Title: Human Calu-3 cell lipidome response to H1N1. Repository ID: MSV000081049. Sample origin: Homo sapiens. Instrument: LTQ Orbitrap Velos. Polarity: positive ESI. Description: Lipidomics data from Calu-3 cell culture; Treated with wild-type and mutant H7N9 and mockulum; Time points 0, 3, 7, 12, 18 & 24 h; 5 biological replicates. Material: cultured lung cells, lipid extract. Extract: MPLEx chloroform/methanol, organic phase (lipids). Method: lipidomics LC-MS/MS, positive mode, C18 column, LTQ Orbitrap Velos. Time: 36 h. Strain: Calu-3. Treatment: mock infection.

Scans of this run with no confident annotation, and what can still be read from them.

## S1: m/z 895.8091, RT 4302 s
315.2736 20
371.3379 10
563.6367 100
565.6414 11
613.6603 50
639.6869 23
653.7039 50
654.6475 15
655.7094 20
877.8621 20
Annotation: Best ion formula, uncertain: C54H107N2O7+. Another ion of the same compound would help confirm this.

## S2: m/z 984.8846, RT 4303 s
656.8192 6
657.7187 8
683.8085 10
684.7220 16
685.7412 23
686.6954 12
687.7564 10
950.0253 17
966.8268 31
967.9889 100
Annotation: Best ion formula, uncertain: C63H116NO6+. The selected precursor is its M+2 isotope peak.

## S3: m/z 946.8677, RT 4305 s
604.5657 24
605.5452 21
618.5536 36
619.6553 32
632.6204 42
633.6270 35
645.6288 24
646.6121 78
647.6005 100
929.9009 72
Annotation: Best ion formula, uncertain: C60H114NO6+. The selected precursor is its M+2 isotope peak.

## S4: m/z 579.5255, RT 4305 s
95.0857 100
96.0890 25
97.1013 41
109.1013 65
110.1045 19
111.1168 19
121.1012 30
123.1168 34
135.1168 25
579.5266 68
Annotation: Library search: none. Formula candidates: C39H67N2O+ 0.11. By mass alone: 135.1168 C10H15+, 123.1168 C9H15+, 121.1012 C9H13+, 111.1168 C8H15+, 109.1013 C8H13+, 97.1013 C7H13+, 95.0857 C7H11+.

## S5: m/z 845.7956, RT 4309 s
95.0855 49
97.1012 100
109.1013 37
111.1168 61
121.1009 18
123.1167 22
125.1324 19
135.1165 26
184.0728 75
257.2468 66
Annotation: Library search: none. Formula: undetermined. By mass alone: 135.1165 C10H15+, 125.1324 C9H17+, 123.1167 C9H15+, 121.1009 C9H13+, 111.1168 C8H15+, 109.1013 C8H13+, 97.1012 C7H13+, 95.0855 C7H11+.

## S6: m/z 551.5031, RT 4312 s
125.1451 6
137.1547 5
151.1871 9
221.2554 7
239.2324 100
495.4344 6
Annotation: Best ion formula, uncertain: C35H67O4+.

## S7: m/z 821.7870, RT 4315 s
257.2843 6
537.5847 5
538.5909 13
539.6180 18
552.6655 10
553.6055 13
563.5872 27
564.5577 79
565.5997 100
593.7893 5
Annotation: Best ion formula, uncertain: C53H103O5+. The selected precursor is its M+2 isotope peak.

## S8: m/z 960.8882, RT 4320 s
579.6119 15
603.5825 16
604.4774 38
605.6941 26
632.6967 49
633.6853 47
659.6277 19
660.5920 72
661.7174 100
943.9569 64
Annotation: Best ion formula, uncertain: C61H116NO6+. The selected precursor is its M+2 isotope peak.

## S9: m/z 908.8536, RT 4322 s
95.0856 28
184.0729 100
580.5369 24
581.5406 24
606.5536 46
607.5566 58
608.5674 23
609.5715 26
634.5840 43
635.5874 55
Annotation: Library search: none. Formula: undetermined. By mass alone: 95.0856 C7H11+.

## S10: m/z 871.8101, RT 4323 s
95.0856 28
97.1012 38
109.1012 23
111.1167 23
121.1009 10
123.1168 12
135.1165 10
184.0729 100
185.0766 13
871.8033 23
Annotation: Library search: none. Formula: undetermined. By mass alone: 135.1165 C10H15+, 123.1168 C9H15+, 121.1009 C9H13+, 111.1167 C8H15+, 109.1012 C8H13+, 97.1012 C7H13+, 95.0856 C7H11+.

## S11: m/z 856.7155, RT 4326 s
183.9926 100 C7H5O4P+•
545.4927 14 C36H65O3+
600.6444 7 C42H82N+
627.6993 10
658.6898 9
779.1813 17
814.3092 6
824.3608 8
827.9698 6
845.4408 8
Annotation: Best ion formula, uncertain: C50H99NO7P+. A better scan would help confirm this.

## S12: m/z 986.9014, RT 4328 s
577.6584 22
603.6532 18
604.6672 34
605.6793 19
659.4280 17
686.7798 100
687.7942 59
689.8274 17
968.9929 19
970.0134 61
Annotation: Best ion formula, uncertain: C63H118NO6+. The selected precursor is its M+2 isotope peak.

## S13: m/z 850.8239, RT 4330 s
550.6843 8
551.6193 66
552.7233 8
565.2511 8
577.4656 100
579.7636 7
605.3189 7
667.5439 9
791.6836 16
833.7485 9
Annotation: Best ion formula, uncertain: C54H108NO5+. A better scan would help confirm this.

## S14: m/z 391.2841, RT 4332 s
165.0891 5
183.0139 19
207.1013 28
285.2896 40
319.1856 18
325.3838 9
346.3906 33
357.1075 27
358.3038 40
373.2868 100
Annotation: Best ion formula, uncertain: C24H39O4+. Much of the strong signal is not assigned to this ion.

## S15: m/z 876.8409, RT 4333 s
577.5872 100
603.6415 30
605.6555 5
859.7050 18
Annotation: Best ion formula, uncertain: C56H110NO5+. A better scan would help confirm this.

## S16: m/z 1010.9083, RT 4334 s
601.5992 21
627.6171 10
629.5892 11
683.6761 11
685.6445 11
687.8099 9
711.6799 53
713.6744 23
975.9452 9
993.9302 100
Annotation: Best ion formula, uncertain: C65H120NO6+. A better scan would help confirm this.

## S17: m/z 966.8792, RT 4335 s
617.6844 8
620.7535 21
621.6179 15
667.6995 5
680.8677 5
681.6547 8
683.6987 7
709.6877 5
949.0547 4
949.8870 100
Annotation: Best ion formula, uncertain: C63H114NO5+. The selected precursor is its M+2 isotope peak.

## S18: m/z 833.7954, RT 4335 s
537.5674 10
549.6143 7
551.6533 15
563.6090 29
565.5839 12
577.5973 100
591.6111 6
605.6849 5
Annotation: Best ion formula, uncertain: C54H105O5+. Another ion of the same compound would help confirm this.

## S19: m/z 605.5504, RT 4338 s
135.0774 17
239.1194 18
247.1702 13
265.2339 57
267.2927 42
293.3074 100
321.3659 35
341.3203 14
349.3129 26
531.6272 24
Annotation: Ion formula C39H73O4+; adduct and structure open. A better scan would help confirm this.

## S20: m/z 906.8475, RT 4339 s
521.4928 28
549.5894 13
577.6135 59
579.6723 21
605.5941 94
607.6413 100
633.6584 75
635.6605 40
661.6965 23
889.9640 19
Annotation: Best ion formula, uncertain: C57H112NO6+.

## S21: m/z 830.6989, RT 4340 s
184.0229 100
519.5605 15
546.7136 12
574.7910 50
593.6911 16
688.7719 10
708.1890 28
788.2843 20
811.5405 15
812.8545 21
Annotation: Best ion formula, uncertain: C48H97NO7P+. A better scan would help confirm this.

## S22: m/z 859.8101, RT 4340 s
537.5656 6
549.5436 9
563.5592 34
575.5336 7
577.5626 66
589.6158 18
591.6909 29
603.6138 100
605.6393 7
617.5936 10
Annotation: Best ion formula, uncertain: C56H107O5+. Another ion of the same compound would help confirm this. Much of the strong signal is not assigned to this ion.

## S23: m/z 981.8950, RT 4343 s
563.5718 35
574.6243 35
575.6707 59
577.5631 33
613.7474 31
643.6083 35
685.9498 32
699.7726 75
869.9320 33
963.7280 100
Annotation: Best ion formula, uncertain: C63H117N2O5+. Another ion of the same compound would help confirm this.

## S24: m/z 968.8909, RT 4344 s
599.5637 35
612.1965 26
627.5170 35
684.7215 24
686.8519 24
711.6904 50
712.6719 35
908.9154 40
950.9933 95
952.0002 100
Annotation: Best ion formula, uncertain: C63H116NO5+. The selected precursor is its M+2 isotope peak.

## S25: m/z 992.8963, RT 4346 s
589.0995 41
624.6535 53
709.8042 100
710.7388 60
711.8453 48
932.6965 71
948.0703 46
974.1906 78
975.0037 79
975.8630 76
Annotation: Best ion formula, uncertain: C65H118NO5+. A better scan would help confirm this.

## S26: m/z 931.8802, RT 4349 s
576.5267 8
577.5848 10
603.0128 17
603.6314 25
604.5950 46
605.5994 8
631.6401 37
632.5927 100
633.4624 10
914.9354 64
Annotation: Best ion formula, uncertain: C59H115N2O5+. Another ion of the same compound would help confirm this.

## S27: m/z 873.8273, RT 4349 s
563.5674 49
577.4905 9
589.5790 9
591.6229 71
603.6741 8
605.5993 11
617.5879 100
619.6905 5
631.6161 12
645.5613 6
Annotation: Ion C57H109O5+, likely [M+H]+ of C57H108O5; structure open.

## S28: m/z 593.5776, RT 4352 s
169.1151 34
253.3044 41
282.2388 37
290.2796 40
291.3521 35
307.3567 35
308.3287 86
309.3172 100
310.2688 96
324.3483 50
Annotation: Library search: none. Formula: undetermined.

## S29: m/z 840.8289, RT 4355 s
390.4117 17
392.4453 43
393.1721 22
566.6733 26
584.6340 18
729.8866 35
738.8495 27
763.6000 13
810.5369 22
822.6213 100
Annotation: Best ion formula, uncertain: C53H108NO5+. The selected precursor is its M+2 isotope peak.

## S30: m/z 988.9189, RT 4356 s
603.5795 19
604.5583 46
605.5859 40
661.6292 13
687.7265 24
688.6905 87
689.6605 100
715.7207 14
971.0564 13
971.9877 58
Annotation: Ion formula C63H120NO6+; adduct and structure open. The selected precursor is its M+2 isotope peak.

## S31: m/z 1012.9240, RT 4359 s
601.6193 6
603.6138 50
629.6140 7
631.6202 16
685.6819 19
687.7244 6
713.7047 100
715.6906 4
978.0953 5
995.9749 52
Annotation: Ion formula C65H122NO6+; adduct and structure open. A better scan would help confirm this.

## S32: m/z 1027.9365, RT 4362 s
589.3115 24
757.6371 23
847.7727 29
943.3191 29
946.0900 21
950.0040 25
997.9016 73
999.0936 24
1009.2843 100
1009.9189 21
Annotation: Best ion formula, uncertain: C65H123N2O6+. Another ion of the same compound would help confirm this.

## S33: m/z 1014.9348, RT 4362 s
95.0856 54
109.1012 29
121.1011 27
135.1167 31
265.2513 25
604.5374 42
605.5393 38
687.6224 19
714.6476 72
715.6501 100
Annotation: Best ion formula, uncertain: C65H122NO6+. The selected precursor is its M+2 isotope peak.

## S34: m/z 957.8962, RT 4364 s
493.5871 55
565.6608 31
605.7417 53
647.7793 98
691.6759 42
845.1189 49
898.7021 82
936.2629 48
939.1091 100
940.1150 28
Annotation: Best ion formula, uncertain: C61H117N2O5+. Another ion of the same compound would help confirm this.
